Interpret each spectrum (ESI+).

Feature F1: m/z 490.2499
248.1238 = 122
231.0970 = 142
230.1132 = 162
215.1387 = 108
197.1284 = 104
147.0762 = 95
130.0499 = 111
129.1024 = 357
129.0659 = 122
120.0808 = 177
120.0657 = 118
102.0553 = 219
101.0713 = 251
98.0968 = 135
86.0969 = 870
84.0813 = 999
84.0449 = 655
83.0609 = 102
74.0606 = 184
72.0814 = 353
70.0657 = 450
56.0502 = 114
Ion formula probably C20H36N5O9+. This ion alone may not settle the call. Confidence 0.72. Retention 0.7 min.
Fragment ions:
  248.1238 = C9H18N3O5+
  231.0970 = C7H13N5O4+•
  230.1132 = C9H16N3O4+
  197.1284 = C10H17N2O2+
  147.0762 = C5H11N2O3+
  130.0499 = C5H8NO3+
  129.1024 = C6H13N2O+
  129.0659 = C5H9N2O2+
  120.0808 = C8H10N+
  120.0657 = C4H10NO3+
  102.0553 = C4H8NO2+
  101.0713 = C4H9N2O+
  98.0968 = C6H12N+
  86.0969 = C5H12N+
  84.0813 = C5H10N+
  84.0449 = C4H6NO+
  83.0609 = C4H7N2+
  74.0606 = C3H8NO+
  72.0814 = C4H10N+
  70.0657 = C4H8N+
  56.0502 = C3H6N+

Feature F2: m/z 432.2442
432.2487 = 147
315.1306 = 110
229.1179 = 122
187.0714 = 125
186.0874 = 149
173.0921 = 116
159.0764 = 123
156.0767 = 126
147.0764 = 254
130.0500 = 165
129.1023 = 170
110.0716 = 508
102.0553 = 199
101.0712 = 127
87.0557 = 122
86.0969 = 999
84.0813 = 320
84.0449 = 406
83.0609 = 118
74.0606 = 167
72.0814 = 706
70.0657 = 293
Ion formula probably C18H34N5O7+. Confidence 0.69. Retention 0.7 min.
Fragment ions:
  432.2487 = precursor
  315.1306 = C12H19N4O6+ (loss of C6H15NO)
  187.0714 = C7H11N2O4+
  186.0874 = C7H12N3O3+
  173.0921 = C7H13N2O3+
  159.0764 = C6H11N2O3+
  156.0767 = C6H10N3O2+
  147.0764 = C5H11N2O3+
  130.0500 = C5H8NO3+
  129.1023 = C6H13N2O+
  110.0716 = C5H8N3+
  102.0553 = C4H8NO2+
  101.0712 = C4H9N2O+
  87.0557 = C3H7N2O+
  86.0969 = C5H12N+
  84.0813 = C5H10N+
  84.0449 = C4H6NO+
  83.0609 = C4H7N2+
  74.0606 = C3H8NO+
  72.0814 = C4H10N+
  70.0657 = C4H8N+

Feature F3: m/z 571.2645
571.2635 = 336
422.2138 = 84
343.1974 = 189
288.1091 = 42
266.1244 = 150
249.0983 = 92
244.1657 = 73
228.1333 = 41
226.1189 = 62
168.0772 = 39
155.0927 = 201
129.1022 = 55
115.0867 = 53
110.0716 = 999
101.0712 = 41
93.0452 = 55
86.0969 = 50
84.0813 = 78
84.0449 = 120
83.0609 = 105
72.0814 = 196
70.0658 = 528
[M+H]+ of C23H38N8O7S; a weak lead is CSCCC(NC(=O)C(NC(=O)CNC(=O)C(CCC(N)=O)NC(=O)C(N)Cc1cnc[nH]1)C(C)C)C(=O)O or something close to it. Confidence 0.61. Retention 0.7 min.
Fragment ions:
  571.2635 = precursor
  244.1657 = C11H22N3O3+
  226.1189 = C10H16N3O3+
  155.0927 = C6H11N4O+
  129.1022 = C6H13N2O+
  115.0867 = C5H11N2O+
  110.0716 = C5H8N3+
  101.0712 = C4H9N2O+
  93.0452 = C5H5N2+
  86.0969 = C5H12N+
  84.0813 = C5H10N+
  84.0449 = C4H6NO+
  83.0609 = C4H7N2+
  72.0814 = C4H10N+
  70.0658 = C4H8N+
Candidates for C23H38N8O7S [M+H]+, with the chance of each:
  0.61 CSCCC(NC(=O)C(NC(=O)CNC(=O)C(CCC(N)=O)NC(=O)C(N)Cc1cnc[nH]1)C(C)C)C(=O)O
  0.39 other

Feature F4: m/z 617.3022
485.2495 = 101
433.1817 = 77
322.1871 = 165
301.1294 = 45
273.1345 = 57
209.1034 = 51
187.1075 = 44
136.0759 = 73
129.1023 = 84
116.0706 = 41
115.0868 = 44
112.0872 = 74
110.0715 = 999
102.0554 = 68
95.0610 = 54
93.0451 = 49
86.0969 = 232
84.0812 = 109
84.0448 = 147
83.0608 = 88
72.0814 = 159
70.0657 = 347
Ion formula probably C28H41N8O8+. Confidence 0.56. Retention 0.7 min.
Fragment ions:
  433.1817 = C14H25N8O8+ (loss of C14H16)
  187.1075 = C8H15N2O3+
  136.0759 = C8H10NO+
  129.1023 = C6H13N2O+
  116.0706 = C5H10NO2+
  115.0868 = C5H11N2O+
  112.0872 = C5H10N3+
  110.0715 = C5H8N3+
  102.0554 = C4H8NO2+
  95.0610 = C5H7N2+
  93.0451 = C5H5N2+
  86.0969 = C5H12N+
  84.0812 = C5H10N+
  84.0448 = C4H6NO+
  83.0608 = C4H7N2+
  72.0814 = C4H10N+
  70.0657 = C4H8N+

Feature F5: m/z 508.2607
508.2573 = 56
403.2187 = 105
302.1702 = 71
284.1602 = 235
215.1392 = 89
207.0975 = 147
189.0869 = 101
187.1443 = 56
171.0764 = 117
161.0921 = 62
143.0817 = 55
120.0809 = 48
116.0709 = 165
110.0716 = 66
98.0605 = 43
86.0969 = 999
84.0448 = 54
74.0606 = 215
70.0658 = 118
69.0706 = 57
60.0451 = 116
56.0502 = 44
C20H38N5O10+; most likely C20H37N5O10 as [M+H]+. No structure assigned. Confidence 0.86. Retention 0.8 min.
Fragment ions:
  508.2573 = precursor
  403.2187 = C17H31N4O7+ (loss of C3H7NO3)
  284.1602 = C13H22N3O4+
  215.1392 = C10H19N2O3+
  207.0975 = C7H15N2O5+
  189.0869 = C7H13N2O4+
  187.1443 = C9H19N2O2+
  171.0764 = C7H11N2O3+
  161.0921 = C6H13N2O3+
  143.0817 = C6H11N2O2+
  120.0809 = C8H10N+
  116.0709 = C5H10NO2+
  110.0716 = C5H8N3+
  98.0605 = C5H8NO+
  86.0969 = C5H12N+
  84.0448 = C4H6NO+
  74.0606 = C3H8NO+
  70.0658 = C4H8N+
  69.0706 = C5H9+
  60.0451 = C2H6NO+
  56.0502 = C3H6N+

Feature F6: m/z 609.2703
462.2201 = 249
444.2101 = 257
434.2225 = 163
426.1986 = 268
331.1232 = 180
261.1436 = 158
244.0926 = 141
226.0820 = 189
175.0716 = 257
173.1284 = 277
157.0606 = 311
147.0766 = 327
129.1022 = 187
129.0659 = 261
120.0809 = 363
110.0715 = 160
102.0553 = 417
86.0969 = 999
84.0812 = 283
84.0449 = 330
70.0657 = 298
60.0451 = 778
Small ions: 157.0606 C6H9N2O3+, 147.0766 C5H11N2O3+, 129.0659 C5H9N2O2+, 120.0809 C8H10N+, 110.0715 C5H8N3+, 102.0553 C4H8NO2+, 86.0969 C5H12N+, 84.0812 C5H10N+, 84.0449 C4H6NO+, 70.0657 C4H8N+, 60.0451 C2H6NO+. No formula scored well. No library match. Retention 0.8 min.

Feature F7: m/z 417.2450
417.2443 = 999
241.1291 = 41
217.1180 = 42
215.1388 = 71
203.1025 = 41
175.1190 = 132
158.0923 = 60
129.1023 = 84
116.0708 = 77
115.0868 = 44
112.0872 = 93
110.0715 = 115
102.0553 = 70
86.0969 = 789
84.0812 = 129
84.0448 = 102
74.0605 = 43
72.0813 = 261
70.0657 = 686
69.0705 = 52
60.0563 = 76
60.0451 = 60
Small ions: 158.0923 C6H12N3O2+, 116.0708 C5H10NO2+, 115.0868 C5H11N2O+, 112.0872 C5H10N3+, 110.0715 C5H8N3+, 102.0553 C4H8NO2+, 86.0969 C5H12N+, 84.0812 C5H10N+, 84.0448 C4H6NO+, 74.0605 C3H8NO+, 72.0813 C4H10N+, 70.0657 C4H8N+, 69.0705 C5H9+, 60.0451 C2H6NO+. Ranked ion formulas (unconfirmed): C17H33N6O6+ 0.16. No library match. Retention 0.9 min.

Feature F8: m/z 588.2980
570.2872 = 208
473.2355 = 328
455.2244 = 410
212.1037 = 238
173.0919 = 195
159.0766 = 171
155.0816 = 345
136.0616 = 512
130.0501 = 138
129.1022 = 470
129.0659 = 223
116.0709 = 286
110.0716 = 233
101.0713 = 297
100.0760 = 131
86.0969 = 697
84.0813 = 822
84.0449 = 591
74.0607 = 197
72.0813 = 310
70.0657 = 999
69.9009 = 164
Ion formula probably C24H42N7O10+. Confidence 0.71. Retention 0.9 min.
Fragment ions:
  570.2872 = C24H40N7O9+ (loss of H2O)
  473.2355 = C19H33N6O8+ (loss of C5H9NO2)
  455.2244 = C19H31N6O7+ (loss of C5H11NO3)
  212.1037 = C9H14N3O3+
  173.0919 = C7H13N2O3+
  159.0766 = C6H11N2O3+
  155.0816 = C7H11N2O2+
  130.0501 = C5H8NO3+
  129.1022 = C6H13N2O+
  129.0659 = C5H9N2O2+
  116.0709 = C5H10NO2+
  110.0716 = C5H8N3+
  101.0713 = C4H9N2O+
  100.0760 = C5H10NO+
  86.0969 = C5H12N+
  84.0813 = C5H10N+
  84.0449 = C4H6NO+
  74.0607 = C3H8NO+
  72.0813 = C4H10N+
  70.0657 = C4H8N+

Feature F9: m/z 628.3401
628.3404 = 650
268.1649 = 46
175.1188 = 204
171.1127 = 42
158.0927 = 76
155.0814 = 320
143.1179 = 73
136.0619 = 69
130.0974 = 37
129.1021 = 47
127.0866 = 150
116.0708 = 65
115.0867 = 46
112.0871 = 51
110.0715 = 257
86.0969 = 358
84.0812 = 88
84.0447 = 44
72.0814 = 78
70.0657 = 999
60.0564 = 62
Small ions: 158.0927 C6H12N3O2+, 116.0708 C5H10NO2+, 112.0871 C5H10N3+, 110.0715 C5H8N3+, 86.0969 C5H12N+, 84.0812 C5H10N+, 72.0814 C4H10N+, 70.0657 C4H8N+. No formula scored well. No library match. Retention 0.9 min.

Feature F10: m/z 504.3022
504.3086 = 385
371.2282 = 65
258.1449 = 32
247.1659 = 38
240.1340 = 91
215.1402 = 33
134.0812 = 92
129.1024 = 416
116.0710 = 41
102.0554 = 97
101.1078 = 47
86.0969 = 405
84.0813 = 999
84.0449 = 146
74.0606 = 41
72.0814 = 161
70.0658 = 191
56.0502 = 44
Small ions: 134.0812 C5H12NO3+, 102.0554 C4H8NO2+, 86.0969 C5H12N+, 84.0813 C5H10N+, 84.0449 C4H6NO+, 72.0814 C4H10N+, 70.0658 C4H8N+. No formula scored well. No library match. Retention 0.9 min.

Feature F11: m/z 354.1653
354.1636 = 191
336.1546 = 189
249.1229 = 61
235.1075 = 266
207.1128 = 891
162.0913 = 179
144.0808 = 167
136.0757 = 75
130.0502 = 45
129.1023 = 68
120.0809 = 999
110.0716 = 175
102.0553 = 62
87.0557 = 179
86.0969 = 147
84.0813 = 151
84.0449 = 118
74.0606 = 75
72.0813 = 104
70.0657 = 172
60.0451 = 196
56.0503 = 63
[M+H]+ of C16H23N3O6; a weak lead is Ser-Phe-Thr, CC(O)C(NC(=O)C(Cc1ccccc1)NC(=O)C(N)CO)C(=O)O or something close to it. Confidence 0.53. Retention 1.0 min.
Fragment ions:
  354.1636 = precursor
  249.1229 = C13H17N2O3+ (loss of C3H7NO3)
  235.1075 = C12H15N2O3+ (loss of C4H9NO3)
  207.1128 = C11H15N2O2+ (loss of C5H9NO4)
  162.0913 = C10H12NO+ (loss of C6H12N2O5)
  144.0808 = C10H10N+
  136.0757 = C8H10NO+
  130.0502 = C5H8NO3+
  129.1023 = C6H13N2O+
  120.0809 = C8H10N+
  110.0716 = C5H8N3+
  102.0553 = C4H8NO2+
  87.0557 = C3H7N2O+
  86.0969 = C5H12N+
  84.0813 = C5H10N+
  84.0449 = C4H6NO+
  74.0606 = C3H8NO+
  72.0813 = C4H10N+
  70.0657 = C4H8N+
  60.0451 = C2H6NO+
  56.0503 = C3H6N+
Candidates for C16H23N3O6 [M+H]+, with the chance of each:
  0.53 Ser-Phe-Thr, CC(O)C(NC(=O)C(Cc1ccccc1)NC(=O)C(N)CO)C(=O)O
  0.04 Phe-Ser-Thr, CC(O)C(NC(=O)C(CO)NC(=O)C(N)Cc1ccccc1)C(=O)O
  0.43 other

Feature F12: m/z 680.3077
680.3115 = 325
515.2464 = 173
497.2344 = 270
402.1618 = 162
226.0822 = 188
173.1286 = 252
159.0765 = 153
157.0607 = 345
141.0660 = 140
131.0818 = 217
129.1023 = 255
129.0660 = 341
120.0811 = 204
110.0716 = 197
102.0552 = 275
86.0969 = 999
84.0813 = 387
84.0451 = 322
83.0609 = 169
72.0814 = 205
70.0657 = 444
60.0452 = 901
Small ions: 159.0765 C6H11N2O3+, 157.0607 C6H9N2O3+, 141.0660 C6H9N2O2+, 131.0818 C5H11N2O2+, 129.0660 C5H9N2O2+, 120.0811 C8H10N+, 110.0716 C5H8N3+, 102.0552 C4H8NO2+, 86.0969 C5H12N+, 84.0813 C5H10N+, 84.0451 C4H6NO+, 83.0609 C4H7N2+, 72.0814 C4H10N+, 70.0657 C4H8N+, 60.0452 C2H6NO+. No formula scored well. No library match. Retention 1.0 min.

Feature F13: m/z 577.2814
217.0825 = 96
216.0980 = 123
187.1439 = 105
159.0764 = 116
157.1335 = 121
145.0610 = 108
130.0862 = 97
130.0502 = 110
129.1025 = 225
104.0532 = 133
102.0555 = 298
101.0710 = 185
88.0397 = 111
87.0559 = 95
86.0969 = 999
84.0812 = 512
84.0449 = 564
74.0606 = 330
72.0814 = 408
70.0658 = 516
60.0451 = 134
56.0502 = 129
Small ions: 159.0764 C6H11N2O3+, 145.0610 C5H9N2O3+, 130.0502 C5H8NO3+, 129.1025 C6H13N2O+, 102.0555 C4H8NO2+, 101.0710 C4H9N2O+, 88.0397 C3H6NO2+, 87.0559 C3H7N2O+, 86.0969 C5H12N+, 84.0812 C5H10N+, 84.0449 C4H6NO+, 74.0606 C3H8NO+, 72.0814 C4H10N+, 70.0658 C4H8N+, 60.0451 C2H6NO+, 56.0502 C3H6N+. No formula scored well. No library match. Retention 1.0 min.

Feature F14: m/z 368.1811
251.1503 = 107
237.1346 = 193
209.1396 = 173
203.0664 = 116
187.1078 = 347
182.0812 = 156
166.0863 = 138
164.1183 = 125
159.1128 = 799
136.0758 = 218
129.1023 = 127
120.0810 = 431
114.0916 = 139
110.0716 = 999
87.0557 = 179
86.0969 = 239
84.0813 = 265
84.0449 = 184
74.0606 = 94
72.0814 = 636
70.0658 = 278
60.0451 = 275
[M+H]+ of C17H25N3O6; a weak lead is Ser-Val-Tyr, CC(C)C(NC(=O)C(N)CO)C(=O)NC(Cc1ccc(O)cc1)C(=O)O or something close to it. Confidence 0.52. Retention 1.2 min.
Fragment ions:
  251.1503 = C11H23O6+ (loss of C6H3N3)
  237.1346 = C10H21O6+ (loss of C7H5N3)
  209.1396 = C9H21O5+ (loss of C8H5N3O)
  203.0664 = C7H11N2O5+ (loss of C10H15NO)
  187.1078 = C8H15N2O3+ (loss of C9H11NO3)
  182.0812 = C9H12NO3+ (loss of C8H14N2O3)
  166.0863 = C9H12NO2+
  164.1183 = C9H14N3+
  159.1128 = C7H15N2O2+
  136.0758 = C8H10NO+
  129.1023 = C6H13N2O+
  120.0810 = C8H10N+
  114.0916 = C6H12NO+
  110.0716 = C5H8N3+
  87.0557 = C3H7N2O+
  86.0969 = C5H12N+
  84.0813 = C5H10N+
  84.0449 = C4H6NO+
  74.0606 = C3H8NO+
  72.0814 = C4H10N+
  70.0658 = C4H8N+
  60.0451 = C2H6NO+
Candidates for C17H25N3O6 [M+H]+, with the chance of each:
  0.28 Ser-Val-Tyr, CC(C)C(NC(=O)C(N)CO)C(=O)NC(Cc1ccc(O)cc1)C(=O)O
  0.05 Val-Ser-Tyr, CC(C)C(N)C(=O)NC(CO)C(=O)NC(Cc1ccc(O)cc1)C(=O)O
  0.67 other

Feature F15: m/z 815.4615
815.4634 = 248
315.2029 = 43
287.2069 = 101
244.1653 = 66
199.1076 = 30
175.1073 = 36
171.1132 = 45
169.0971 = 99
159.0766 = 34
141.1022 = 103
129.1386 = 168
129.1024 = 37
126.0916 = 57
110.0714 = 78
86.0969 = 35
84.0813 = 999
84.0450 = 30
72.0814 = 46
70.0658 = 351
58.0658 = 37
Small ions: 129.1386 C7H17N2+, 126.0916 C7H12NO+, 110.0714 C5H8N3+, 84.0813 C5H10N+, 70.0658 C4H8N+. No formula scored well. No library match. Retention 1.2 min.

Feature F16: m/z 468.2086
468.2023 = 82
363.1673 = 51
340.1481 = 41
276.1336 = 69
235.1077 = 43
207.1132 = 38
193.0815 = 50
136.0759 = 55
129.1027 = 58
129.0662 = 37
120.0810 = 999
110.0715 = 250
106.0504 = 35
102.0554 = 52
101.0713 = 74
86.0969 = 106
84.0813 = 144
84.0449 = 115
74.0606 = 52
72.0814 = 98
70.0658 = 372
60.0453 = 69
Ion formula probably C20H30N5O8+. Confidence 0.52. Retention 1.2 min.
Fragment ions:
  363.1673 = C17H23N4O5+ (loss of C3H7NO3)
  340.1481 = C10H22N5O8+ (loss of C10H8)
  235.1077 = C12H15N2O3+
  136.0759 = C8H10NO+
  129.1027 = C6H13N2O+
  120.0810 = C8H10N+
  110.0715 = C5H8N3+
  102.0554 = C4H8NO2+
  101.0713 = C4H9N2O+
  86.0969 = C5H12N+
  84.0813 = C5H10N+
  84.0449 = C4H6NO+
  74.0606 = C3H8NO+
  72.0814 = C4H10N+
  70.0658 = C4H8N+
  60.0453 = C2H6NO+

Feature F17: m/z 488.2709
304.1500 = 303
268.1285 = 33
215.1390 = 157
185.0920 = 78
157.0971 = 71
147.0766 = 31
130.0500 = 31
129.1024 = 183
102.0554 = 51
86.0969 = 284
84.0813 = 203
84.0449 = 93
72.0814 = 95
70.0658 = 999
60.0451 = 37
Ion formula probably C21H38N5O8+. Confidence 0.68. Retention 1.2 min.
Fragment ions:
  304.1500 = C12H22N3O6+ (loss of C9H16N2O2)
  215.1390 = C10H19N2O3+
  185.0920 = C8H13N2O3+
  157.0971 = C7H13N2O2+
  129.1024 = C6H13N2O+
  102.0554 = C4H8NO2+
  86.0969 = C5H12N+
  84.0813 = C5H10N+
  84.0449 = C4H6NO+
  72.0814 = C4H10N+
  70.0658 = C4H8N+

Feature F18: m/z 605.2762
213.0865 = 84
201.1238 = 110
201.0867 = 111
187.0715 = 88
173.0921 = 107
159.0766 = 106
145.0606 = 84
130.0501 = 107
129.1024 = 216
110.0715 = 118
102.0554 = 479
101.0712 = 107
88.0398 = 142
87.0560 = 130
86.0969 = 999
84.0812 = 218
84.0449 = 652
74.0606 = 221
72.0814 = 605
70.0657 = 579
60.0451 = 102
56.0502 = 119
Small ions: 173.0921 C7H13N2O3+, 159.0766 C6H11N2O3+, 145.0606 C5H9N2O3+, 130.0501 C5H8NO3+, 110.0715 C5H8N3+, 102.0554 C4H8NO2+, 101.0712 C4H9N2O+, 88.0398 C3H6NO2+, 87.0560 C3H7N2O+, 86.0969 C5H12N+, 84.0812 C5H10N+, 84.0449 C4H6NO+, 74.0606 C3H8NO+, 72.0814 C4H10N+, 70.0657 C4H8N+, 60.0451 C2H6NO+, 56.0502 C3H6N+. Ranked ion formulas (unconfirmed): C24H41N6O12+ 0.12; C23H45N2O16+ 0.12. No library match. Retention 1.3 min.

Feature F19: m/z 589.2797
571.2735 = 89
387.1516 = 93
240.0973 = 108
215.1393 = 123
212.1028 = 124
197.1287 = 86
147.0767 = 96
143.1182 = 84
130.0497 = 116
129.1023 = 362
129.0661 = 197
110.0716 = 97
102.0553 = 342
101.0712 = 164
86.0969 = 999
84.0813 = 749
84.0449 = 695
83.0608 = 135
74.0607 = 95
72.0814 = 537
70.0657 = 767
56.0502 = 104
Small ions: 147.0767 C5H11N2O3+, 130.0497 C5H8NO3+, 129.0661 C5H9N2O2+, 110.0716 C5H8N3+, 102.0553 C4H8NO2+, 101.0712 C4H9N2O+, 86.0969 C5H12N+, 84.0813 C5H10N+, 84.0449 C4H6NO+, 83.0608 C4H7N2+, 74.0607 C3H8NO+, 72.0814 C4H10N+, 70.0657 C4H8N+, 56.0502 C3H6N+. No formula scored well. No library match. Retention 1.3 min.

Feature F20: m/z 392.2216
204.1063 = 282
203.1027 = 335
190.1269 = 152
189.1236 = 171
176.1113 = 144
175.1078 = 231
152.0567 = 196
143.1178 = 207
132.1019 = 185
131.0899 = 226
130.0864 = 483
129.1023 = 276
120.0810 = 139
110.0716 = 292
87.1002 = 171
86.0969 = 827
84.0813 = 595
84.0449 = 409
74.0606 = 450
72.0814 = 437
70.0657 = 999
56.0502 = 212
C16H31N4O7+; most likely C16H30N4O7 as [M+H]+. No structure assigned. The selected precursor is its M+1 isotope peak. Confidence 0.85. Retention 1.3 min.

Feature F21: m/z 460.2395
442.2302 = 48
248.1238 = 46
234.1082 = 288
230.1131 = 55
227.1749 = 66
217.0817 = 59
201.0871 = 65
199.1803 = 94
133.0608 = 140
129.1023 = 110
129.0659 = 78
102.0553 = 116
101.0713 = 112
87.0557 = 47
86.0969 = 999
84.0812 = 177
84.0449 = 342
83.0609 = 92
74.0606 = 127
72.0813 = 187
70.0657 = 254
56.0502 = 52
C19H34N5O8+; most likely C19H33N5O8 as [M+H]+. No structure assigned. Confidence 0.83. Retention 1.3 min.
Fragment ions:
  442.2302 = C19H32N5O7+ (loss of H2O)
  248.1238 = C9H18N3O5+
  234.1082 = C8H16N3O5+
  230.1131 = C9H16N3O4+
  217.0817 = C8H13N2O5+
  201.0871 = C8H13N2O4+
  199.1803 = C11H23N2O+
  133.0608 = C4H9N2O3+
  129.1023 = C6H13N2O+
  129.0659 = C5H9N2O2+
  102.0553 = C4H8NO2+
  101.0713 = C4H9N2O+
  87.0557 = C3H7N2O+
  86.0969 = C5H12N+
  84.0812 = C5H10N+
  84.0449 = C4H6NO+
  83.0609 = C4H7N2+
  74.0606 = C3H8NO+
  72.0813 = C4H10N+
  70.0657 = C4H8N+
  56.0502 = C3H6N+

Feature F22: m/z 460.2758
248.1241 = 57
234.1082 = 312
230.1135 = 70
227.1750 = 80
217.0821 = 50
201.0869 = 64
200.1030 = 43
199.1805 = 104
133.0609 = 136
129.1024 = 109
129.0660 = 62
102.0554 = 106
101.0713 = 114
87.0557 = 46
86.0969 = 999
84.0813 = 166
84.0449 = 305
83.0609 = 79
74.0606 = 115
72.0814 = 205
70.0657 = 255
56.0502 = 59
Small ions: 129.0660 C5H9N2O2+, 102.0554 C4H8NO2+, 101.0713 C4H9N2O+, 86.0969 C5H12N+, 84.0813 C5H10N+, 84.0449 C4H6NO+, 83.0609 C4H7N2+, 74.0606 C3H8NO+, 72.0814 C4H10N+, 70.0657 C4H8N+, 56.0502 C3H6N+. Ranked ion formulas (unconfirmed): C20H38N5O7+ 0.14. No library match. Retention 1.3 min.

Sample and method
Source: Golden Syrian hamster
Acquired on: Q Exactive Plus
Health: infected with Leishmania donovani
Method: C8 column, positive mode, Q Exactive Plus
Material: gut
Treatment: antibiotics
Dataset: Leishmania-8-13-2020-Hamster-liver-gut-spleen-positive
